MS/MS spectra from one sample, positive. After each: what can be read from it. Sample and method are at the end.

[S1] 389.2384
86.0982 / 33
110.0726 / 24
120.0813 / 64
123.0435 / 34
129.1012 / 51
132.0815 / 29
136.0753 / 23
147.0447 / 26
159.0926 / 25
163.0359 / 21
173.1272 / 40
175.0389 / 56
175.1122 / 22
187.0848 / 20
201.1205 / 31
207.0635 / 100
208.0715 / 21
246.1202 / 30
Fragments with one fitting formula: 132.0815 C9H10N+. RT = 273 s

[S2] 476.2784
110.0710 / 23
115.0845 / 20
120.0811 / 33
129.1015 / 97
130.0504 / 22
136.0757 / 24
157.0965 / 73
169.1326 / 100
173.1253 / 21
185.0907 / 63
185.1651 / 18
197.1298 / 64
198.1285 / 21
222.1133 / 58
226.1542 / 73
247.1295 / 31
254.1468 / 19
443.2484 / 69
Fragments with one fitting formula: 130.0504 C5H8NO3+. RT = 274 s

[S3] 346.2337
86.0968 / 13 <C5H12N+>
87.0992 / 2
100.0754 / 2
101.0719 / 11 <C4H9N2O+>
120.0792 / 4
123.0421 / 3
124.1104 / 4
126.0922 / 4 <C7H12NO+>
126.1271 / 5 <C8H16N+>
129.1014 / 3
142.1227 / 23 <C8H16NO+>
143.1186 / 10 <C7H15N2O+>
169.1330 / 6 <C9H17N2O+ (loss of C7H15NO4)>
187.1440 / 100 <C9H19N2O2+ (loss of C7H13NO3)>
188.1470 / 8
215.1382 / 3
[M+H]+ of C16H31N3O5; a weak lead is Thr-Leu-Ile, CCC(C)C(NC(=O)C(CC(C)C)NC(=O)C(N)C(C)O)C(=O)O or something close to it. Class: Polypeptides. Estimated probability 0.51. RT = 275 s.
Chance of each structure for C16H31N3O5 [M+H]+: Thr-Ile-Leu, CCC(C)C(NC(=O)C(N)C(C)O)C(=O)NC(CC(C)C)C(=O)O 10%; Thr-Ile-Ile, CCC(C)C(NC(=O)C(NC(=O)C(N)C(C)O)C(C)CC)C(=O)O 8%; Thr-Leu-Ile, CCC(C)C(NC(=O)C(CC(C)C)NC(=O)C(N)C(C)O)C(=O)O 5%; Thr-Leu-Leu, CC(C)CC(NC(=O)C(CC(C)C)NC(=O)C(N)C(C)O)C(=O)O 4%; not listed 73%

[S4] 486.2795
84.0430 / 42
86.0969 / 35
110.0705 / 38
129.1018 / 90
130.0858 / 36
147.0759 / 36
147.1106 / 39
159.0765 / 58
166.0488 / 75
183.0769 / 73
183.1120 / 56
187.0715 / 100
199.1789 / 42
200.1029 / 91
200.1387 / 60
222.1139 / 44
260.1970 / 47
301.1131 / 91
Fragments with one fitting formula: 147.0759 C5H11N2O3+, 110.0705 C5H8N3+, 86.0969 C5H12N+. Possible markers: 110.0705 (histidine immonium), 86.0969 (leucine or isoleucine immonium). RT = 275 s

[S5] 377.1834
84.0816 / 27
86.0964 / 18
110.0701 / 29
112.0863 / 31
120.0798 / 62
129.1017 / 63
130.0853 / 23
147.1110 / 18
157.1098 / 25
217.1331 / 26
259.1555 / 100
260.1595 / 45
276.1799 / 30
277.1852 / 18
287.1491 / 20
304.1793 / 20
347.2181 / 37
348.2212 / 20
Fragments with one fitting formula: 112.0863 C5H10N3+, 86.0964 C5H12N+, 84.0816 C5H10N+. Possible markers: 86.0964 (leucine or isoleucine immonium), 84.0816 (lysine or pipecolate immonium). RT = 276 s

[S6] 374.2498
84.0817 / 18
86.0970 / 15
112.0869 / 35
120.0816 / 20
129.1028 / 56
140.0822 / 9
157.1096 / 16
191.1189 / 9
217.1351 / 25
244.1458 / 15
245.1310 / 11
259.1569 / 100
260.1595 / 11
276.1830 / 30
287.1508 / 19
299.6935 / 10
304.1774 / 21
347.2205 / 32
Fragments with one fitting formula: 86.0970 C5H12N+, 84.0817 C5H10N+. Possible markers: 84.0817 (lysine or pipecolate immonium). RT = 277 s

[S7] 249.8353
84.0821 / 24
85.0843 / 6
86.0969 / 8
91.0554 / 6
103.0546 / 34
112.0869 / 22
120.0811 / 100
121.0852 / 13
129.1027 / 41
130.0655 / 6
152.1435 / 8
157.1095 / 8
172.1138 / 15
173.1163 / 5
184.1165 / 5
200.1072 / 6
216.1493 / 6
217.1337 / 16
No annotation. RT = 277 s

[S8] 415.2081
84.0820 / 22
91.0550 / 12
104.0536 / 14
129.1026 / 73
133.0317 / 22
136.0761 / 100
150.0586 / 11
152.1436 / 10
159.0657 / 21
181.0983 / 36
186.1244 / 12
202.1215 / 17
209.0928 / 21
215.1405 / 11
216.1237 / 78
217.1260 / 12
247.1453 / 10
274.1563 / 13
Fragments with one fitting formula: 152.1436 C10H18N+, 136.0761 C8H10NO+, 91.0550 C7H7+. Possible markers: 136.0761 (tyrosine immonium). RT = 277 s

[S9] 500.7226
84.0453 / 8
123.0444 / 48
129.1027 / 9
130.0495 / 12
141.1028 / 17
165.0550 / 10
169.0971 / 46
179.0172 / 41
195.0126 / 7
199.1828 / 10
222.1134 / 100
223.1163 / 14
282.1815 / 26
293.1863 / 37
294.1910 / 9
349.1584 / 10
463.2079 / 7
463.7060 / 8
Fragments with one fitting formula: 141.1028 C7H13N2O+, 130.0495 C5H8NO3+, 123.0444 C7H7O2+, 84.0453 C4H6NO+. RT = 277 s

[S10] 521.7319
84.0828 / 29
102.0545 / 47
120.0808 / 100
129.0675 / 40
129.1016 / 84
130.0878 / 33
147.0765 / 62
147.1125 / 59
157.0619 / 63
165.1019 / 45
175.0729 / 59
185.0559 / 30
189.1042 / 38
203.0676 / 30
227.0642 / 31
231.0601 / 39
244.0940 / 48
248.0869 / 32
Fragments with one fitting formula: 147.1125 C6H15N2O2+, 102.0545 C4H8NO2+. RT = 278 s

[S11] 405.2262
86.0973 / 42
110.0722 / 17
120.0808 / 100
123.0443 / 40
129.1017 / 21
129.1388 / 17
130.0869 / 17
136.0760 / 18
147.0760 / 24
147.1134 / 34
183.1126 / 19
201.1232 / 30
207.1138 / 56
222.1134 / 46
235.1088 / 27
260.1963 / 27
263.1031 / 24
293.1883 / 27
Fragments with one fitting formula: 147.0760 C5H11N2O3+, 136.0760 C8H10NO+, 130.0869 C6H12NO2+, 129.1388 C7H17N2+, 86.0973 C5H12N+. Possible markers: 136.0760 (tyrosine immonium), 86.0973 (leucine or isoleucine immonium). RT = 279 s

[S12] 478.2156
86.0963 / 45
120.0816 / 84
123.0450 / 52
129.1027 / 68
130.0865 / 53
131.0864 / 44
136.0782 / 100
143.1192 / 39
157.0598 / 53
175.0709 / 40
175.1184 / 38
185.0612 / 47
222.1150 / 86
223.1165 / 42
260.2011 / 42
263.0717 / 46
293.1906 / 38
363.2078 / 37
Fragments with one fitting formula: 131.0864 C10H11+, 123.0450 C7H7O2+, 86.0963 C5H12N+. Possible markers: 86.0963 (leucine or isoleucine immonium). Candidate ion formulas, none certain: C27H32N3O3S+ (87% of fragment height). RT = 279 s

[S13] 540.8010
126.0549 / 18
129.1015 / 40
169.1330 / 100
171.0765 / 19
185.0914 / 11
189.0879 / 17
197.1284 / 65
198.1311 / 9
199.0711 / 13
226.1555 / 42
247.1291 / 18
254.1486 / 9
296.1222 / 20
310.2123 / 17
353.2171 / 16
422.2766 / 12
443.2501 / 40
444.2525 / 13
No confident match or formula. RT = 280 s

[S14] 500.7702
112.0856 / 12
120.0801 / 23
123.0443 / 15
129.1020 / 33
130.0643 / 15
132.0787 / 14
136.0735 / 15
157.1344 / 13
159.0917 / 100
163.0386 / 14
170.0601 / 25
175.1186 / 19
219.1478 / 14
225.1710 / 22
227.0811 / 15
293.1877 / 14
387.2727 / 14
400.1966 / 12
Fragments with one fitting formula: 157.1344 C8H17N2O+. RT = 280 s

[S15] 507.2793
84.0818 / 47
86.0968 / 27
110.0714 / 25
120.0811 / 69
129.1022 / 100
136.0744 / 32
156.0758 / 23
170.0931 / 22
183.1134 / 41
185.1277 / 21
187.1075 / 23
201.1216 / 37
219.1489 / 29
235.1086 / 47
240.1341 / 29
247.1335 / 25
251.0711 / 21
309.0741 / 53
Fragments with one fitting formula: 86.0968 C5H12N+, 84.0818 C5H10N+. Possible markers: 86.0968 (leucine or isoleucine immonium), 84.0818 (lysine or pipecolate immonium). RT = 280 s

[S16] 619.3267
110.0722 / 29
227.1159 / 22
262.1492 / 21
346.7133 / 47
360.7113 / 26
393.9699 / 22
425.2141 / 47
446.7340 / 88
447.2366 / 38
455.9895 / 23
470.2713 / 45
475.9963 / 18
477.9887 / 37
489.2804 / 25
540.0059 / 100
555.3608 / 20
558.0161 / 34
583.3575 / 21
No annotation. RT = 280 s

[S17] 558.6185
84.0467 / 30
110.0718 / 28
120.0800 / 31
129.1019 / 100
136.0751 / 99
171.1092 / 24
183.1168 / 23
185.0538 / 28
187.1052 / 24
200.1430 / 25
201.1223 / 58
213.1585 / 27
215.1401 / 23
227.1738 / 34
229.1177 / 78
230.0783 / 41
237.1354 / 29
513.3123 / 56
Unassigned. RT = 281 s

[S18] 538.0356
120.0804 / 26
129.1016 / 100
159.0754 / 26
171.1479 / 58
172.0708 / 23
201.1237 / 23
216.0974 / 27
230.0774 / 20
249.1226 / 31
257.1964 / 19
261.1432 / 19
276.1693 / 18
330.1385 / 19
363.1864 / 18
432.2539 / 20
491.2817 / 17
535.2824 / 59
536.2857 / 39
Fragments with one fitting formula: 172.0708 C6H10N3O3+. RT = 282 s

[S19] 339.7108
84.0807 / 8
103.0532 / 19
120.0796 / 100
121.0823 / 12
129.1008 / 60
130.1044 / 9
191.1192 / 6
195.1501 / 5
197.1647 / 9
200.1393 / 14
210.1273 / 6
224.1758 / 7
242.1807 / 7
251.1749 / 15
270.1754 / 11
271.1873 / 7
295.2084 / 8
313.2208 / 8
Fragments with one fitting formula: 84.0807 C5H10N+. RT = 282 s

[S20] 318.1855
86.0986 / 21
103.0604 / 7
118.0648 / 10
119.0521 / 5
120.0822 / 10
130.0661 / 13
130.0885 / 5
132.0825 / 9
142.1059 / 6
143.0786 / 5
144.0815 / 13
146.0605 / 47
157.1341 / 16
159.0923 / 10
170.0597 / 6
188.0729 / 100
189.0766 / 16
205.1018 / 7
Fragments with one fitting formula: 157.1341 C8H17N2O+, 144.0815 C10H10N+, 130.0661 C9H8N+, 118.0648 C8H8N+. RT = 285 s

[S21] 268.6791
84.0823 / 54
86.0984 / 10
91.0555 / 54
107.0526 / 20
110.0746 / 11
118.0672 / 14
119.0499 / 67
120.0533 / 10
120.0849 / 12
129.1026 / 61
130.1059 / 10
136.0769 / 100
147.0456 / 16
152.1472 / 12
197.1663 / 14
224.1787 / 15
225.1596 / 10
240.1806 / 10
Unassigned. RT = 285 s

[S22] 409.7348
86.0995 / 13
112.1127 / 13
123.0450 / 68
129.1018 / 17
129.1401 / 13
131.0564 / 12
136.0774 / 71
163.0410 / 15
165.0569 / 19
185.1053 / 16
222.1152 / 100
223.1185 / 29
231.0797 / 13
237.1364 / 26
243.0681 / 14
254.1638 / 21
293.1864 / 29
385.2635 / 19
Fragments with one fitting formula: 123.0450 C7H7O2+, 112.1127 C7H14N+. RT = 285 s

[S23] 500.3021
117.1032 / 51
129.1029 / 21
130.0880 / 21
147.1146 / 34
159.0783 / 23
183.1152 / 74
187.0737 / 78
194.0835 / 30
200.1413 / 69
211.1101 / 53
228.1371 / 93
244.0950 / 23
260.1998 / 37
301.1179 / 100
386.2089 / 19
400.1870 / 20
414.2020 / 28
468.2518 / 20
Fragments with one fitting formula: 117.1032 C5H13N2O+. RT = 286 s

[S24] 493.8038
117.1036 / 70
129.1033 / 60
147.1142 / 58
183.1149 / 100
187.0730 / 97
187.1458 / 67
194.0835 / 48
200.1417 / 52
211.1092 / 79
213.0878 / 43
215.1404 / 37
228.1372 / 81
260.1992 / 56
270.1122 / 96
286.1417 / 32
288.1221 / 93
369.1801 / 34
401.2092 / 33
No confident match or formula. RT = 286 s

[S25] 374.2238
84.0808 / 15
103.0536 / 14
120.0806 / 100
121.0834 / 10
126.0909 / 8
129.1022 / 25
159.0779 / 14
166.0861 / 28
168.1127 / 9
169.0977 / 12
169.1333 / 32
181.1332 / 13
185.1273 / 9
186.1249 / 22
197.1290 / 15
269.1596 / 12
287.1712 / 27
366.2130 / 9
Fragments with one fitting formula: 103.0536 C8H7+, 84.0808 C5H10N+. Possible markers: 84.0808 (lysine or pipecolate immonium). RT = 288 s

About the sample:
Organism or sample type: Solanum tuberosum
MS platform: maXis Impact
Run details: method: C18 reversed-phase, positive polarity, maXis Impact; flesh color: White; strain: Russet Burbank; treatment: Baked; material: potato tuber
Dataset: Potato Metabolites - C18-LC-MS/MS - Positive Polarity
